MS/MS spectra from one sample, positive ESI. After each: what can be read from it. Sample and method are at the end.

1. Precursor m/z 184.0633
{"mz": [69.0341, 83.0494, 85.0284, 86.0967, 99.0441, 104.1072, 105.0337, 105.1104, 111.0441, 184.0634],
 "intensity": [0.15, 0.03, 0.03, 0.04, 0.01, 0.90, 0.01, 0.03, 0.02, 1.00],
 "label": ["C4H5O+", "", "", "C5H12N+", "", "C5H14NO+", "", "", "", "precursor"]}
-> Best ion formula, uncertain: C5H14NO4S+. Class: Organic sulfuric acids and derivatives. Confidence 0.83. Elutes at 128 s.

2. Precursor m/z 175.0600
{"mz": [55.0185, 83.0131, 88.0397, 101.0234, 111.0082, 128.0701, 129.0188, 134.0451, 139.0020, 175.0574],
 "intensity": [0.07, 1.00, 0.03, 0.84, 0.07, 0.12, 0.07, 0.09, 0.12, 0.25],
 "label": ["C3H3O+", "C4H3O2+", "", "C4H5O3+", "C5H3O3+", "", "C5H5O4+", "", "", ""]}
-> Best ion formula, uncertain: C7H11O5+. Confidence 0.63. Elutes at 128 s.

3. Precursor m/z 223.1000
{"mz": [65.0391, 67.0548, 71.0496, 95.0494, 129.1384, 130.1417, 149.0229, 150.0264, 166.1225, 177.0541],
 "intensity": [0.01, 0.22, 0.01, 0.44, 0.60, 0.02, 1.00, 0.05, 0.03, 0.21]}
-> By mass alone: 67.0548 C5H7+. No confident formula. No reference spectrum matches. Elutes at 129 s.

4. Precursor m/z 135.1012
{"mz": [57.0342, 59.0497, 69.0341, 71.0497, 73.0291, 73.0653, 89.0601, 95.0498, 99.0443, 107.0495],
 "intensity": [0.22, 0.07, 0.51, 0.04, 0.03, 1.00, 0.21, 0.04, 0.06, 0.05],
 "label": ["C3H5O+", "C3H7O+", "C4H5O+", "C4H7O+", "", "C4H9O+ (piece *CCOCC)", "C4H9O2+", "", "", ""]}
-> Likely 2-(2-Ethoxyethoxy)ethanol, CCOCCOCCO (C6H14O3, [M+H]+). Confidence 0.77. Elutes at 134 s.
Possible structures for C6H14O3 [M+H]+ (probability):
- 2-(2-Ethoxyethoxy)ethanol, CCOCCOCCO 77%
- none of these 23%

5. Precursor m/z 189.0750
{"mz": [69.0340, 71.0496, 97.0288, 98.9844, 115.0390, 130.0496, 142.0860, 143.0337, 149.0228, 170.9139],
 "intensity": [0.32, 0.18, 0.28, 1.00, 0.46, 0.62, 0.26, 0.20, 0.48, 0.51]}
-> Composition C8H13O5+; not identified further. A better scan would help confirm this. Much of the strong signal is not assigned to this ion. Elutes at 135 s.

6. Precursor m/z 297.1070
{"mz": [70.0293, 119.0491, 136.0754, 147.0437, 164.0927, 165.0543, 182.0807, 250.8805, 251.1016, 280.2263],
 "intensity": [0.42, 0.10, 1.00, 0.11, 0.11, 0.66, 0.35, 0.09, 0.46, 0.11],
 "label": ["C3H4NO+", "C8H7O+", "C8H10NO+", "C9H7O2+", "", "C9H9O3+", "C9H12NO3+", "", "C12H15N2O4+", ""]}
-> Tentatively NC(CC(=O)NC(Cc1ccc(O)cc1)C(=O)O)C(=O)O (C13H16N2O6, [M+H]+). Confidence 0.60. Elutes at 136 s.
Possible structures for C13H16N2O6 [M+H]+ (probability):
- NC(CC(=O)NC(Cc1ccc(O)cc1)C(=O)O)C(=O)O 60%
- Aspartyltyrosine, NC(CC(=O)O)C(=O)NC(Cc1ccc(O)cc1)C(=O)O 9%
- none of these 31%

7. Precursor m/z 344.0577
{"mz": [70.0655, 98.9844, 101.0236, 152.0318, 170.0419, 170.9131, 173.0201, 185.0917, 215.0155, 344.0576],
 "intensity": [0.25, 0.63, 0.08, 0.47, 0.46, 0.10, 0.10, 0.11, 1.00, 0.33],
 "label": ["C4H8N+", "", "C4H5O3+", "C5H7NNaO3+", "C5H9NNaO4+", "", "C8H6NaO3+", "", "C6H8NaO7+", "precursor"]}
-> Ion C11H15NNaO10+, likely [M+Na]+ of C11H15NO10; structure open. Class: Carboxylic acids and derivatives. Confidence 0.88. Elutes at 136 s.
Possible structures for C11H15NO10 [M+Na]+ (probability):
- NC(CCC(=O)OC(CC(=O)O)(CC(=O)O)C(=O)O)C(=O)O 7%
- NC(CCC(=O)OC(C(=O)O)C(CC(=O)O)C(=O)O)C(=O)O 3%
- O=C(O)CCC(NC(=O)C(O)(CC(=O)O)CC(=O)O)C(=O)O 3%
- O=C(O)CCC(NC(=O)CC(O)(CC(=O)O)C(=O)O)C(=O)O 3%
- none of these 84%

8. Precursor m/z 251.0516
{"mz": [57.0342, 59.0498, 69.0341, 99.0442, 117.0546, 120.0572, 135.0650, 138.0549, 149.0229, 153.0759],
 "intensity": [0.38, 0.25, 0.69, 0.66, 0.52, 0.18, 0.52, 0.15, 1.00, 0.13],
 "label": ["C3H5O+", "C3H7O+", "C4H5O+", "C5H7O2+", "C5H9O3+", "", "C5H11O4+", "", "", "C5H13O5+"]}
-> Composition C5H16O9P+; not identified further. This ion alone may not settle the call. Confidence 0.91. Elutes at 137 s.

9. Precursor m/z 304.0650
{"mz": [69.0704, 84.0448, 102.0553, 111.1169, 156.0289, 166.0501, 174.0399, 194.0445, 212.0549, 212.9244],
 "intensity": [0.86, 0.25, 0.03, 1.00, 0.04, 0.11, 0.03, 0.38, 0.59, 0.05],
 "label": ["C5H9+", "C4H6NO+", "", "", "", "C8H8NO3+", "", "C9H8NO4+", "C9H10NO5+", ""]}
-> Best ion formula, uncertain: C11H14NO9+. Confidence 0.68. Elutes at 137 s.

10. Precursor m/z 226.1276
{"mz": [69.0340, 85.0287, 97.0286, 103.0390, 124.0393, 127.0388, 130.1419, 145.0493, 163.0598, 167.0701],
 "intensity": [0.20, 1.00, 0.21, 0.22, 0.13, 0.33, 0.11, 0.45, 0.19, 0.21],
 "label": ["C4H5O+", "C4H5O2+", "C5H5O2+", "C4H7O3+", "", "C6H7O3+", "", "C6H9O4+", "C6H11O5+", ""]}
-> [M+NH4]+ of C8H16O6; a weak lead is Eleutheroside C, CCOC1OC(CO)C(O)C(O)C1O or something close to it. Class: Organooxygen compounds. Confidence 0.60. Elutes at 137 s.
Possible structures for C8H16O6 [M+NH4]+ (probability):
- Eleutheroside C, CCOC1OC(CO)C(O)C(O)C1O 60%
- 5-ethoxy-2-(hydroxymethyl)oxane-3,4,5-triol, CCOC1(O)COC(CO)C(O)C1O 5%
- none of these 35%

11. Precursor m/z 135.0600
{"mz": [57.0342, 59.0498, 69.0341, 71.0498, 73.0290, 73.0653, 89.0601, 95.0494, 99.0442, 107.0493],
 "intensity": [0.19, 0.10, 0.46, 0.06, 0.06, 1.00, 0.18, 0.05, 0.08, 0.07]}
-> By mass alone: 73.0653 C4H9O+, 71.0498 C4H7O+, 59.0498 C3H7O+, 57.0342 C3H5O+. No confident formula. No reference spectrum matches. Elutes at 138 s.

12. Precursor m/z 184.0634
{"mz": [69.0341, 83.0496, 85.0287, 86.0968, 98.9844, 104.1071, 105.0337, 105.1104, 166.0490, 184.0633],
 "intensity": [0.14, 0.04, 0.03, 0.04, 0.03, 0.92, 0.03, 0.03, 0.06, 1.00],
 "label": ["C4H5O+", "C5H7O+", "", "C5H12N+", "", "C5H14NO+", "", "", "", "precursor"]}
-> Tentatively choline sulfate, C[N+](C)(C)CCOS(=O)(=O)[O-] (C5H13NO4S, [M+H]+). Class: Organic sulfuric acids and derivatives. A better scan would help confirm this. Confidence 0.66. Elutes at 139 s.
Possible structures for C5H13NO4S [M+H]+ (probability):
- choline sulfate, C[N+](C)(C)CCOS(=O)(=O)[O-] 66%
- none of these 34%

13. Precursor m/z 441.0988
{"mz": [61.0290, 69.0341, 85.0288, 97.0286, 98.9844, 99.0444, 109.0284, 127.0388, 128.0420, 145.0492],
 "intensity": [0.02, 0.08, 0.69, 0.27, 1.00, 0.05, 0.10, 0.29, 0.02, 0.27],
 "label": ["", "C4H5O+", "C4H5O2+", "C5H5O2+", "H4O4P+", "C5H7O2+", "C6H5O2+", "C6H7O3+", "", "C6H9O4+"]}
-> Ion C12H26O15P+, likely [M+H]+ of C12H25O15P; structure open. Confidence 0.86. Elutes at 140 s.

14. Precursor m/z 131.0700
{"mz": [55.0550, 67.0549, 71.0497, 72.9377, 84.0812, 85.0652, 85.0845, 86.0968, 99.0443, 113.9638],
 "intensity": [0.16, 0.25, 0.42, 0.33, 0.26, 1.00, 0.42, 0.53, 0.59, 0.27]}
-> Precursor loses CH4O to 99.0443, CH2O2 to 85.0652, C2H4O2 to 71.0497, CH2O2 + H2O to 67.0549. By mass alone: 99.0443 C5H7O2+, 85.0652 C5H9O+, 71.0497 C4H7O+, 67.0549 C5H7+, 55.0550 C4H7+. No confident formula. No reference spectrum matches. Elutes at 142 s.

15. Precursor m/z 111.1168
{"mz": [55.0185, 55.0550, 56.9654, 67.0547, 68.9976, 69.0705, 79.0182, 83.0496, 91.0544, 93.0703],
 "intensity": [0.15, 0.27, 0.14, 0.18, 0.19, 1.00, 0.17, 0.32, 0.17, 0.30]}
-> Best ion formula, uncertain: C8H15+. Elutes at 144 s.

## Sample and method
The study covers: Bacteria, Fungi
Instrument: Q Exactive Plus
Material: building material coupon swab
Setting: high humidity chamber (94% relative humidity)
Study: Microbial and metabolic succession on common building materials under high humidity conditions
